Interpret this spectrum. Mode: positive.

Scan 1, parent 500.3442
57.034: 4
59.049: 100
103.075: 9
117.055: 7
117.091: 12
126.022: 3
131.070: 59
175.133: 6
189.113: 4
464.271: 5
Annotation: Tentative composition C23H50NO10+. The call may need more than this one scan. Confidence 0.52. Retention time: 2.7 min.
Peak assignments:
59.049 = C3H7O+
103.075 = C5H11O2+
117.055 = C5H9O3+
117.091 = C6H13O2+
131.070 = C6H11O3+
175.133 = C9H19O3+
189.113 = C9H17O4+

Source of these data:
Source: Mus musculus
Instrument: Q Exactive
Run details: method: reverse phase C8, positive ESI, Q Exactive Plus, ddMS2; material: colon contents; time: 12 days post infection; treatment: uninfected control
Title: Mice GIMap Large-Intestine Positive
